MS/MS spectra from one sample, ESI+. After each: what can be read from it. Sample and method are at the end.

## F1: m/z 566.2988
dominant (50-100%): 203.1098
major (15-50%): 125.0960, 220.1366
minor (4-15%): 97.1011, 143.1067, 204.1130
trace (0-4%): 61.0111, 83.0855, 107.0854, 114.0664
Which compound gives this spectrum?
By mass alone: 143.1067 C8H15O2+, 125.0960 C8H13O+, 97.1011 C7H13+. No confident formula. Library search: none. RT 3.3 min.

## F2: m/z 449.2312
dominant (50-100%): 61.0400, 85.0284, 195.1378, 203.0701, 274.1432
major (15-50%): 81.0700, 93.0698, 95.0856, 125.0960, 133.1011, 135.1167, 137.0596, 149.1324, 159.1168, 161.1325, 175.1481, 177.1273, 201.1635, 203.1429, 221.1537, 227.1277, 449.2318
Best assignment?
C20H37N2O7S+; most likely C20H36N2O7S as [M+H]+. No structure assigned. A better scan would help confirm this. Confidence 0.77. RT 3.4 min.
Peak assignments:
81.0700 = C6H9+
85.0284 = C4H5O2+
93.0698 = C7H9+
95.0856 = C7H11+
125.0960 = C8H13O+
133.1011 = C10H13+
135.1167 = C10H15+
137.0596 = C8H9O2+
149.1324 = C11H17+
159.1168 = C12H15+
161.1325 = C12H17+
175.1481 = C13H19+
177.1273 = C12H17O+
195.1378 = C12H19O2+
201.1635 = C15H21+
203.0701 = C12H11O3+
203.1429 = C14H19O+
221.1537 = C14H21O2+
227.1277 = C12H19O4+
449.2318 = C20H37N2O7S+ precursor

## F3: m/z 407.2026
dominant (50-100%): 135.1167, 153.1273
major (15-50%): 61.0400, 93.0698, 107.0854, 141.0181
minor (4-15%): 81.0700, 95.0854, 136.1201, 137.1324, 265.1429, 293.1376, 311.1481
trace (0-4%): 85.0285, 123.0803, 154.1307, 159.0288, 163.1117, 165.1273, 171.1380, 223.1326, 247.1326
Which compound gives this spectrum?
By mass alone: 153.1273 C10H17O+, 137.1324 C10H17+, 135.1167 C10H15+, 107.0854 C8H11+, 95.0854 C7H11+, 93.0698 C7H9+, 81.0700 C6H9+. Candidate ion formulas, none certain: C17H31N2O9+ (94% of fragment height); C20H32NaO7+ (88% of fragment height). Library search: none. RT 3.2 min.

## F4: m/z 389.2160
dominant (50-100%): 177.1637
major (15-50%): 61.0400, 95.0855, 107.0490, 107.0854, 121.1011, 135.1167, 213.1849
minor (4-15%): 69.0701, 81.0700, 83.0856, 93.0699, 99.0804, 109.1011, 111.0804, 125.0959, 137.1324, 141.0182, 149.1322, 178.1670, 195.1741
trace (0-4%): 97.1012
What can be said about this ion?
C19H33O8+; most likely C19H32O8 as [M+H]+. No structure assigned. Confidence 0.85. RT 3.2 min.
Peak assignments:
69.0701 = C5H9+
81.0700 = C6H9+
83.0856 = C6H11+
93.0699 = C7H9+
95.0855 = C7H11+
99.0804 = C6H11O+
107.0490 = C7H7O+
107.0854 = C8H11+
109.1011 = C8H13+
111.0804 = C7H11O+
121.1011 = C9H13+
125.0959 = C8H13O+
135.1167 = C10H15+
137.1324 = C10H17+
141.0182 = C6H5O4+
149.1322 = C11H17+
177.1637 = C13H21+
195.1741 = C13H23O+
213.1849 = C13H25O2+

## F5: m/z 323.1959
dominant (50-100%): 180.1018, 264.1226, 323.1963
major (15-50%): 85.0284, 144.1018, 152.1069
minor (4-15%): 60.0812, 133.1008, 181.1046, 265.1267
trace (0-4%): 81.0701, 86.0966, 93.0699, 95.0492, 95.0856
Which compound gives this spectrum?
C17H27N2O4+; most likely C17H26N2O4 as [M+H]+. No structure assigned. Confidence 0.80. RT 3.3 min.
Peak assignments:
60.0812 = C3H10N+
85.0284 = C4H5O2+
133.1008 = C10H13+
144.1018 = C7H14NO2+
152.1069 = C9H14NO+
180.1018 = C10H14NO2+
264.1226 = C14H18NO4+
323.1963 = C17H27N2O4+ precursor
Structure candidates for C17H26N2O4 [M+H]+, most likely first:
CCCCc1ccc(C(=O)OC(CC(=O)[O-])C[N+](C)(C)C)nc1 (in silico) (0.17)
none of these (0.83)

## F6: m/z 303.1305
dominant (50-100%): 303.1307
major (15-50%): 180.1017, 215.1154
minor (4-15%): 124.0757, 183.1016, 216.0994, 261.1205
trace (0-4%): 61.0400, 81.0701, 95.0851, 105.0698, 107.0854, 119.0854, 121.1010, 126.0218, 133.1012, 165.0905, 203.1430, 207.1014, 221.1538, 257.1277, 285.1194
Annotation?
Ion formula probably C14H20N2NaO4+. Confidence 0.57. RT 3.3 min.
Peak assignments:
81.0701 = C6H9+
95.0851 = C7H11+
105.0698 = C8H9+
107.0854 = C8H11+
119.0854 = C9H11+
121.1010 = C9H13+
124.0757 = C7H10NO+
133.1012 = C10H13+
165.0905 = C10H13O2+
180.1017 = C10H14NO2+
183.1016 = C10H15O3+
207.1014 = C12H15O3+
215.1154 = C11H16N2NaO+
216.0994 = C11H15NNaO2+
261.1205 = C12H18N2NaO3+
303.1307 = C14H20N2NaO4+ precursor

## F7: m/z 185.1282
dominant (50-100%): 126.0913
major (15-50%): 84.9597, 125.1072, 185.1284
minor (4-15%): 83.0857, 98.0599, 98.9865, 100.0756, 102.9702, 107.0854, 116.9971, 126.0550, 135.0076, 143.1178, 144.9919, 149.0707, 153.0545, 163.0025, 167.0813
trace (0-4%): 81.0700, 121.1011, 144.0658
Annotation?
C9H17N2O2+; most likely C9H16N2O2 as [M+H]+. No structure assigned. Confidence 0.75. RT 3.3 min.
Peak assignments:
83.0857 = C6H11+
98.0599 = C5H8NO+
100.0756 = C5H10NO+
107.0854 = C8H11+
125.1072 = C7H13N2+
126.0550 = C6H8NO2+
126.0913 = C7H12NO+
143.1178 = C7H15N2O+
185.1284 = C9H17N2O2+ precursor
Structure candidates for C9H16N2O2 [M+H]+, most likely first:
N-[3-(2-oxopyrrolidin-1-yl)propyl]acetamide, CC(=O)NCCCN1CCCC1=O (0.46)
none of these (0.54)

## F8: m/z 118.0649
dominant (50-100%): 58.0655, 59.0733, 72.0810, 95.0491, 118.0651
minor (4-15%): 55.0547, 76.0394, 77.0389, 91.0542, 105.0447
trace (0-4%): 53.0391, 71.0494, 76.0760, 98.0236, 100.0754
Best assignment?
Composition C8H8N+; not identified further. RT 3.2 min.

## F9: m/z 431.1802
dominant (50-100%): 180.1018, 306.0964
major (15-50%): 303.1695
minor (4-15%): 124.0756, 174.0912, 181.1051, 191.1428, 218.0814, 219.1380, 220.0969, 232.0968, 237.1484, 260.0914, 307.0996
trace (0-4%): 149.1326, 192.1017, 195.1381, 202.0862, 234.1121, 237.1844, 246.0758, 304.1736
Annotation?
Candidate ion formulas, none certain: C22H27N2O7+ (90% of fragment height). If right, neutral C22H26N2O7, [M+H]+. Under C22H27N2O7+: assigned ions: 306.0964 C15H16NO6+, 303.1695 C17H23N2O3+, 260.0914 C14H14NO4+, 237.1484 C14H21O3+, 232.0968 C13H14NO3+, 220.0969 C12H14NO3+, 219.1380 C14H19O2+, 218.0814 C12H12NO3+, 191.1428 C13H19O+, 180.1018 C10H14NO2+, 174.0912 C11H12NO+, 124.0756 C7H10NO+. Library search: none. RT 3.4 min.

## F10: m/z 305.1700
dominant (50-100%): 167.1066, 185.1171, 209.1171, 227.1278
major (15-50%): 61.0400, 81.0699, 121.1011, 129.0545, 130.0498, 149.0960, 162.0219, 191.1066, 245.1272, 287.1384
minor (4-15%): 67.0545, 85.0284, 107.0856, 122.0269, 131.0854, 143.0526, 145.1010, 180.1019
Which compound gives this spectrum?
By mass alone: 149.0960 C10H13O+, 145.1010 C11H13+, 131.0854 C10H11+, 130.0498 C5H8NO3+, 129.0545 C6H9O3+, 121.1011 C9H13+, 107.0856 C8H11+, 85.0284 C4H5O2+, 81.0699 C6H9+, 67.0545 C5H7+. Candidate ion formulas, none certain: C13H25N2O6+ (84% of fragment height). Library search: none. RT 3.4 min.

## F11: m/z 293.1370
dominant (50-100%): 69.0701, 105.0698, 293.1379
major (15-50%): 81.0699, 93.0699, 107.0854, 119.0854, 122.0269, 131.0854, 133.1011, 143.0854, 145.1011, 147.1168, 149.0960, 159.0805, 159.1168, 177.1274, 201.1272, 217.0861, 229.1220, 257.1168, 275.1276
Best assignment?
Ion formula probably C16H21O5+. Confidence 0.80. RT 3.2 min.
Peak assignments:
69.0701 = C5H9+
81.0699 = C6H9+
93.0699 = C7H9+
105.0698 = C8H9+
107.0854 = C8H11+
119.0854 = C9H11+
131.0854 = C10H11+
133.1011 = C10H13+
143.0854 = C11H11+
145.1011 = C11H13+
147.1168 = C11H15+
149.0960 = C10H13O+
159.0805 = C11H11O+
159.1168 = C12H15+
177.1274 = C12H17O+
201.1272 = C14H17O+
217.0861 = C13H13O3+
229.1220 = C15H17O2+
257.1168 = C16H17O3+
275.1276 = C16H19O4+
293.1379 = C16H21O5+ precursor

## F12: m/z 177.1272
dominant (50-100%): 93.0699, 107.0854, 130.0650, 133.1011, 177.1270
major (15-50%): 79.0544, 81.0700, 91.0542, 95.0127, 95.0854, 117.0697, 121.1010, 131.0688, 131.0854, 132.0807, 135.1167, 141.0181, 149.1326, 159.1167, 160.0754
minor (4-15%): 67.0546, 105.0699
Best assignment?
Composition C12H17O+; not identified further. Confidence 1.00. RT 3.3 min.
Peak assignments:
67.0546 = C5H7+
79.0544 = C6H7+
81.0700 = C6H9+
91.0542 = C7H7+
93.0699 = C7H9+
95.0854 = C7H11+
105.0699 = C8H9+
107.0854 = C8H11+
117.0697 = C9H9+
121.1010 = C9H13+
131.0854 = C10H11+
133.1011 = C10H13+
135.1167 = C10H15+
149.1326 = C11H17+
159.1167 = C12H15+
177.1270 = C12H17O+ precursor

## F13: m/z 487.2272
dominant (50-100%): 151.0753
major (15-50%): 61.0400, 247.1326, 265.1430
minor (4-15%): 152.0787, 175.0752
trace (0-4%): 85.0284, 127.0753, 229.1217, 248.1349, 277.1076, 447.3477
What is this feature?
Ion formula probably C22H35N2O10+. This ion alone may not settle the call. Confidence 0.58. RT 3.4 min.
Peak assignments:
151.0753 = C9H11O2+
175.0752 = C11H11O2+
247.1326 = C15H19O3+
265.1430 = C15H21O4+

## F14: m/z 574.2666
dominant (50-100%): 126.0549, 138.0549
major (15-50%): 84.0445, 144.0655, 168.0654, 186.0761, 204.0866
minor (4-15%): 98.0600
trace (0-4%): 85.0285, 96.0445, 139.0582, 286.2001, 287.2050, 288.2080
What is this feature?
Ion formula probably C27H44NO10S+. Confidence 0.69. RT 3.4 min.
Peak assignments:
84.0445 = C4H6NO+
98.0600 = C5H8NO+
126.0549 = C6H8NO2+
138.0549 = C7H8NO2+
144.0655 = C6H10NO3+
168.0654 = C8H10NO3+
186.0761 = C8H12NO4+
204.0866 = C8H14NO5+

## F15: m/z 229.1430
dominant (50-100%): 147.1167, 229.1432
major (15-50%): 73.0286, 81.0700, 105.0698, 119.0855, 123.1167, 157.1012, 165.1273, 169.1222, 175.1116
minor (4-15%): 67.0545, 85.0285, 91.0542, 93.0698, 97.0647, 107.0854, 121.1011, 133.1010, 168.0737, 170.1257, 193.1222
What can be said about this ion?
Likely the lipid FA 12:2;O2 (C12H20O4, [M+H]+). Confidence 0.74. RT 3.4 min.
Peak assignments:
67.0545 = C5H7+
73.0286 = C3H5O2+
81.0700 = C6H9+
85.0285 = C4H5O2+
91.0542 = C7H7+
93.0698 = C7H9+
97.0647 = C6H9O+
105.0698 = C8H9+
107.0854 = C8H11+
119.0855 = C9H11+
121.1011 = C9H13+
123.1167 = C9H15+
133.1010 = C10H13+
147.1167 = C11H15+
157.1012 = C12H13+
165.1273 = C11H17O+
169.1222 = C10H17O2+
175.1116 = C12H15O+
193.1222 = C12H17O2+
229.1432 = C12H21O4+ precursor

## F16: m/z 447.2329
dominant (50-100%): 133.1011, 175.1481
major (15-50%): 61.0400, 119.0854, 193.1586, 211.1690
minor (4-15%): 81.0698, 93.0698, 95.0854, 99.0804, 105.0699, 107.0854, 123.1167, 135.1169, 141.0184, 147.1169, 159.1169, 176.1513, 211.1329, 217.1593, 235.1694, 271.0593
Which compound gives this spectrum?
By mass alone: 159.1169 C12H15+, 147.1169 C11H15+, 141.0184 C6H5O4+, 135.1169 C10H15+, 133.1011 C10H13+, 123.1167 C9H15+, 119.0854 C9H11+, 107.0854 C8H11+, 105.0699 C8H9+, 99.0804 C6H11O+, 95.0854 C7H11+, 93.0698 C7H9+, 81.0698 C6H9+. Candidate ion formulas, none certain: C20H35N2O9+ (100% of fragment height). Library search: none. RT 3.3 min.

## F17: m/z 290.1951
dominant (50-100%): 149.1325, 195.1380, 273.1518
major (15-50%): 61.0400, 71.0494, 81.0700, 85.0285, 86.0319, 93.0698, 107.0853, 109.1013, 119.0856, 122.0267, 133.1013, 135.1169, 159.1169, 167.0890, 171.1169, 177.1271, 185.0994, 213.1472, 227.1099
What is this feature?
By mass alone: 171.1169 C13H15+, 159.1169 C12H15+, 149.1325 C11H17+, 135.1169 C10H15+, 133.1013 C10H13+, 119.0856 C9H11+, 109.1013 C8H13+, 107.0853 C8H11+, 93.0698 C7H9+, 85.0285 C4H5O2+, 81.0700 C6H9+, 71.0494 C4H7O+. No confident formula. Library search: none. RT 3.4 min.

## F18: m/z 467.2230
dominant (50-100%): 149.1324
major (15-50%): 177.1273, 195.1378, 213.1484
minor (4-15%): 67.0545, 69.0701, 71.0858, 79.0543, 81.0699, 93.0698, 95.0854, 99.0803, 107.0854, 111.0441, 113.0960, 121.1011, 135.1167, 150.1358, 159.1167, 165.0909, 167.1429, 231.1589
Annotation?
Ion formula probably C19H35N2O11+. Confidence 0.77. RT 3.3 min.
Peak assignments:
67.0545 = C5H7+
69.0701 = C5H9+
71.0858 = C5H11+
79.0543 = C6H7+
81.0699 = C6H9+
93.0698 = C7H9+
95.0854 = C7H11+
99.0803 = C6H11O+
107.0854 = C8H11+
111.0441 = C6H7O2+
113.0960 = C7H13O+
121.1011 = C9H13+
135.1167 = C10H15+
149.1324 = C11H17+
159.1167 = C12H15+
165.0909 = C10H13O2+
167.1429 = C11H19O+
177.1273 = C12H17O+
195.1378 = C12H19O2+
213.1484 = C12H21O3+
231.1589 = C12H23O4+

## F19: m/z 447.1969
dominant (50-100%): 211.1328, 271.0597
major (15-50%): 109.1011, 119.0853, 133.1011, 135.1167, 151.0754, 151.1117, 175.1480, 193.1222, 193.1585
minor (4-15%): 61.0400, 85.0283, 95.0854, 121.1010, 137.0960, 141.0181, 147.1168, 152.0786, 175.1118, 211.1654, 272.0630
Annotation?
By mass alone: 151.1117 C10H15O+, 147.1168 C11H15+, 137.0960 C9H13O+, 135.1167 C10H15+, 133.1011 C10H13+, 121.1010 C9H13+, 119.0853 C9H11+, 109.1011 C8H13+, 95.0854 C7H11+, 85.0283 C4H5O2+. No confident formula. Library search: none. RT 3.4 min.

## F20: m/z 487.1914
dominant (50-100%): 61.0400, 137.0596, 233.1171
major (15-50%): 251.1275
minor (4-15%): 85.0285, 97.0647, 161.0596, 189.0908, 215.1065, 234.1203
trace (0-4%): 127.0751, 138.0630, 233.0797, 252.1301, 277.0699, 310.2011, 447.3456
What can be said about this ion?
Candidate ion formulas, none certain: C21H31N2O11+ (92% of fragment height). Under C21H31N2O11+: fragment formulas: 251.1275 C14H19O4+, 233.1171 C14H17O3+, 215.1065 C14H15O2+, 189.0908 C12H13O2+, 161.0596 C10H9O2+, 137.0596 C8H9O2+, 97.0647 C6H9O+, 85.0285 C4H5O2+. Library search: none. RT 3.2 min.

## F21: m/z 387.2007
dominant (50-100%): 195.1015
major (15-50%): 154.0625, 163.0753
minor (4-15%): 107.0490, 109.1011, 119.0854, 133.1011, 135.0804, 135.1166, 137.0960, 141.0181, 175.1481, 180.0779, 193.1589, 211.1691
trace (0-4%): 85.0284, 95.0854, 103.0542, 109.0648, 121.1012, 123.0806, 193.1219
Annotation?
Ion formula probably C19H31O8+. Confidence 0.53. RT 3.4 min.
Peak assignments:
107.0490 = C7H7O+
109.1011 = C8H13+
119.0854 = C9H11+
133.1011 = C10H13+
135.0804 = C9H11O+
135.1166 = C10H15+
137.0960 = C9H13O+
141.0181 = C6H5O4+
154.0625 = C8H10O3+•
163.0753 = C10H11O2+
175.1481 = C13H19+
180.0779 = C10H12O3+•
193.1589 = C13H21O+
195.1015 = C11H15O3+
211.1691 = C13H23O2+

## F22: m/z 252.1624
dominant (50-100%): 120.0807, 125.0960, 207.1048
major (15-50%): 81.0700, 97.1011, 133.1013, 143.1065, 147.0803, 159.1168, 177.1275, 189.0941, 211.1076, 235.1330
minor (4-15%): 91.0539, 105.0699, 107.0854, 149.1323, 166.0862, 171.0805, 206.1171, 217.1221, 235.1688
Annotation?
Precursor loses C2H7N to 207.1048. Candidate ion formulas, none certain: C11H26NO3S+ (66% of fragment height). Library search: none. RT 3.3 min.

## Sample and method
Sample origin: Homo sapiens
Acquired on: Q Exactive
Study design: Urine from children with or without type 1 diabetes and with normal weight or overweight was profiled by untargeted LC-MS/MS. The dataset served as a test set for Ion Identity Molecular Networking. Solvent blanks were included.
Sample metadata: material: urine; method: C18 RP-UHPLC, positive mode, Q Exactive; clinical group: type 1 diabetes, overweight
Project: IIN - Seed Urine Data
Tags: Urine, Diabetes, Human
